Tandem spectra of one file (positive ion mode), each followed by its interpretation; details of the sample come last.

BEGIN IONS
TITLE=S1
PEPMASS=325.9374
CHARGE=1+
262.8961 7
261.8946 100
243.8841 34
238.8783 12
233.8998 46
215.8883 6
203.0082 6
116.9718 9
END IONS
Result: Reads as inorganic or metal-containing ion. Retention time: 271 s.

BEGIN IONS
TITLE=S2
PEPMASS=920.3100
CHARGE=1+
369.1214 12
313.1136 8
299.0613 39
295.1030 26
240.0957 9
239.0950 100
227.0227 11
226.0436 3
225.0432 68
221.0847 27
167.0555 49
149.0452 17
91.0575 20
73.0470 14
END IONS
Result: Reads as siloxane background ion. Retention time: 277 s.

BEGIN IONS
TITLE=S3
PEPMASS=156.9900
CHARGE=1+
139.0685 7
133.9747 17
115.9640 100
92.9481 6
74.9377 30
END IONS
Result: Reads as inorganic or metal-containing ion. Retention time: 281 s.

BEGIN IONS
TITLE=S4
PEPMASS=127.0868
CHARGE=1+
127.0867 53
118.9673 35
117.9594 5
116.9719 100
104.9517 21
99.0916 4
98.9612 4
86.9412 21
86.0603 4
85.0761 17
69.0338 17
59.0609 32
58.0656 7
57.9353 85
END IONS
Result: Ion C6H11N2O+, likely [M+H]+ of C6H10N2O; structure open. Some main peaks are unassigned, so the spectrum may be mixed. Retention time: 288 s.

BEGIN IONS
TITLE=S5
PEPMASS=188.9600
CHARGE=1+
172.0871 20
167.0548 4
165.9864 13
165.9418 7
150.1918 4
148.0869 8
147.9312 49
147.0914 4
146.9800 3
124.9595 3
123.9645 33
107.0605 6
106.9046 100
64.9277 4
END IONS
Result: Reads as inorganic or metal-containing ion. Retention time: 288 s.

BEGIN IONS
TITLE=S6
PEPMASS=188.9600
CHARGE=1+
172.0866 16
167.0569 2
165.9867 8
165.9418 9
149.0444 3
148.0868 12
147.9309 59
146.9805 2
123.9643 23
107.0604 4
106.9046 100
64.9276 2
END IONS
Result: Reads as inorganic or metal-containing ion. Retention time: 319 s.

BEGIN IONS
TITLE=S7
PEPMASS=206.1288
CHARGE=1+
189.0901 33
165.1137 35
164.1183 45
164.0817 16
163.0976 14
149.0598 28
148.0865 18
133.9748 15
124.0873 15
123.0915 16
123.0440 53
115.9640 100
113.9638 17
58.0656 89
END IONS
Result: Neutral losses: C2H2O to 164.1183, C3H6 to 164.0817. No formula scored well. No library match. Retention time: 344 s.

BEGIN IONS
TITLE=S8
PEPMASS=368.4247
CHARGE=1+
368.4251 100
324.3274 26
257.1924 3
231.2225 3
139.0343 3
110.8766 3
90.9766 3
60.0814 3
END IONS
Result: Best ion formula, uncertain: C25H54N+. Retention time: 346 s.

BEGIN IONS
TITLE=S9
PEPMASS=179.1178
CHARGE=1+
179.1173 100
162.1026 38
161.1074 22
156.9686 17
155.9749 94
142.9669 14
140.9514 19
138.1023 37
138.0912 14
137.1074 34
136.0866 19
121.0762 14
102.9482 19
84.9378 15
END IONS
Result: Best ion formula, uncertain: C10H15N2O+. This spectrum alone may not be enough to confirm it. Retention time: 347 s.

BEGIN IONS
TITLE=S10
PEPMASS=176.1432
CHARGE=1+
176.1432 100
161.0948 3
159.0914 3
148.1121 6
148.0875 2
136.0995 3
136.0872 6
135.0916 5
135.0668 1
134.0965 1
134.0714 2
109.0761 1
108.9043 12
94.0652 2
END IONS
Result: Best ion formula, uncertain: C12H18N+. This spectrum alone may not be enough to confirm it. Retention time: 348 s.

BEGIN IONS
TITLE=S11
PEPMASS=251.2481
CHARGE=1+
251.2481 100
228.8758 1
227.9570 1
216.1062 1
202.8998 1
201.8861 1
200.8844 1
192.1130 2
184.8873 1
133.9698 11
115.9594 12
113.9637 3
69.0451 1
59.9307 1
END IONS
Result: No formula scored well. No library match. Retention time: 353 s.

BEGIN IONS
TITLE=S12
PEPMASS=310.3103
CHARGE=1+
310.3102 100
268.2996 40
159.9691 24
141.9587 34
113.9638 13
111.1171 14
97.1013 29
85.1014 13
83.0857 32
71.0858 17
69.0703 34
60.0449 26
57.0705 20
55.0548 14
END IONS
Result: Ion C20H40NO+, likely [M+H]+ of C20H39NO; structure open. Retention time: 353 s.
Ranked candidates for C20H39NO [M+H]+: N-[(Z)-octadec-9-enyl]acetamide, CCCCCCCCC=CCCCCCCCCNC(C)=O, p=0.22; not listed, p=0.78
Fragment ions: 55.0548 C4H7+; 57.0705 C4H9+; 60.0449 C2H6NO+; 69.0703 C5H9+; 71.0858 C5H11+; 83.0857 C6H11+; 85.1014 C6H13+; 97.1013 C7H13+; 111.1171 C8H15+ (loss of C12H25NO); 268.2996 C18H38N+ (loss of C2H2O); 310.3102 C20H40NO+ precursor

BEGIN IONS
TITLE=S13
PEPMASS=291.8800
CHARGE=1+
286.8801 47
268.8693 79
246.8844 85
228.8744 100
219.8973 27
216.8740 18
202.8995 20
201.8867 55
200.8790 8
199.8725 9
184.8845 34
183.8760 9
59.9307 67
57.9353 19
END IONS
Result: Reads as inorganic or metal-containing ion. Retention time: 355 s.

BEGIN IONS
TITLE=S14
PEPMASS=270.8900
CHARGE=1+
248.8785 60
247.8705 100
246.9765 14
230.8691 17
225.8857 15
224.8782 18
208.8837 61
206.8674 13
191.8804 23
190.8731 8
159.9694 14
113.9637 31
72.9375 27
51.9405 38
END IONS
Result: Reads as inorganic or metal-containing ion. Retention time: 356 s.

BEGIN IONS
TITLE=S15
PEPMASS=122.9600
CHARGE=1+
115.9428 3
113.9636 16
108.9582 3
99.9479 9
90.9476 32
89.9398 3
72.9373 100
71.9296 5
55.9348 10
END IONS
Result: Reads as inorganic or metal-containing ion. Retention time: 356 s.

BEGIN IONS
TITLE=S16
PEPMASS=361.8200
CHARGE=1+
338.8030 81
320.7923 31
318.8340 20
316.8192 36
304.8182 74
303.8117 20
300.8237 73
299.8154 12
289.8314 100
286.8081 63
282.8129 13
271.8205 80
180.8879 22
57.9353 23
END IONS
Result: Reads as inorganic or metal-containing ion. Retention time: 356 s.

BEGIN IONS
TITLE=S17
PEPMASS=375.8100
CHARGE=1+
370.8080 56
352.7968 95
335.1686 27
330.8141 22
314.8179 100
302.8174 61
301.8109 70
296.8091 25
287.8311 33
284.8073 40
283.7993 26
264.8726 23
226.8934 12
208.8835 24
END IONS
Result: Reads as inorganic or metal-containing ion. Retention time: 358 s.

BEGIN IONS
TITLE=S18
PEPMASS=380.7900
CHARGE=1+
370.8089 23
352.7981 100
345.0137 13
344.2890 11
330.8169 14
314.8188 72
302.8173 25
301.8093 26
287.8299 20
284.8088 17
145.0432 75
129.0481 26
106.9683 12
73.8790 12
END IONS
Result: Reads as inorganic or metal-containing ion. Retention time: 358 s.

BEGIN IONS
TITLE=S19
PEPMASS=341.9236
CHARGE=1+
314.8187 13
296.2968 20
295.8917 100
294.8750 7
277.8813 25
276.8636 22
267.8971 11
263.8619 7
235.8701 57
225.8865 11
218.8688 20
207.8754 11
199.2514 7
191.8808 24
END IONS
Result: Reads as inorganic or metal-containing ion. Retention time: 360 s.

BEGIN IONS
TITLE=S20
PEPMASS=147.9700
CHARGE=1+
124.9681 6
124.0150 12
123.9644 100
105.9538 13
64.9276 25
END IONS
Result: Reads as inorganic or metal-containing ion. Retention time: 362 s.

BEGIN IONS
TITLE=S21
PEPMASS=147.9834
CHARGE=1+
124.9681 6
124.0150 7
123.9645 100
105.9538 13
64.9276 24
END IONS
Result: Reads as inorganic or metal-containing ion. Retention time: 368 s.

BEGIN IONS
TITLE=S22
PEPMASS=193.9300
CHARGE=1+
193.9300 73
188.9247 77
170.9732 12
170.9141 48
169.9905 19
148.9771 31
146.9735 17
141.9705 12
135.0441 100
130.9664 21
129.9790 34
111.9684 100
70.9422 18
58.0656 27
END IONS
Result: Reads as inorganic or metal-containing ion. Retention time: 384 s.

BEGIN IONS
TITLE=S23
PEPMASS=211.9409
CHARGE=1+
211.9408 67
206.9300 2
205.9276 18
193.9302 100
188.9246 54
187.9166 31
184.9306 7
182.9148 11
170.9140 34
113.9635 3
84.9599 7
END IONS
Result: Reads as inorganic or metal-containing ion. Retention time: 420 s.

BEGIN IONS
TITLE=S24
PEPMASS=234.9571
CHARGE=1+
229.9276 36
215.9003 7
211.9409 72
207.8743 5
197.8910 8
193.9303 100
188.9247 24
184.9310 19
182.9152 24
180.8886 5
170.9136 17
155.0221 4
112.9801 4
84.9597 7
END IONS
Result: Reads as inorganic or metal-containing ion. Retention time: 465 s.

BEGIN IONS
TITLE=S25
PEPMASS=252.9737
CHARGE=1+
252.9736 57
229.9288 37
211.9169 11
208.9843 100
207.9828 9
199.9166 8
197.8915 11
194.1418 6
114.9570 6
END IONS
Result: Reads as inorganic or metal-containing ion. Retention time: 474 s.

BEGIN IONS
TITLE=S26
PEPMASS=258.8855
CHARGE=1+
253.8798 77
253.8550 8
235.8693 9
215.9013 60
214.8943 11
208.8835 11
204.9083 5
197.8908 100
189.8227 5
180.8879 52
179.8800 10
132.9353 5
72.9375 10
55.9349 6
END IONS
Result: Reads as inorganic or metal-containing ion. Retention time: 474 s.

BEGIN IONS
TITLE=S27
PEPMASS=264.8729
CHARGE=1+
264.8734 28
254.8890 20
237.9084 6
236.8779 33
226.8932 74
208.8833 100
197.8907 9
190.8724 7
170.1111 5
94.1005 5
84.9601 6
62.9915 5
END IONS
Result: Reads as inorganic or metal-containing ion. Retention time: 498 s.

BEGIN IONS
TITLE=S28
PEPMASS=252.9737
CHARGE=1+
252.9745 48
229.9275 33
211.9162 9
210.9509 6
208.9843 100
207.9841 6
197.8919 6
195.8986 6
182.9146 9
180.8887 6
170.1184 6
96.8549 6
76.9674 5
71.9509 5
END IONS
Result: Reads as inorganic or metal-containing ion. Retention time: 523 s.

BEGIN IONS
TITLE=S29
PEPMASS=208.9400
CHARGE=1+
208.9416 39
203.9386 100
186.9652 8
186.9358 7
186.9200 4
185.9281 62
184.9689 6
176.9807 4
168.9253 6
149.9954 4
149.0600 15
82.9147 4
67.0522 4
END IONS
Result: Reads as inorganic or metal-containing ion. Retention time: 572 s.

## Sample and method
MS platform: Q Exactive
Run type: blank
Study: ABX 3D Mouse Plates 22-28
Tags: 3DMouse
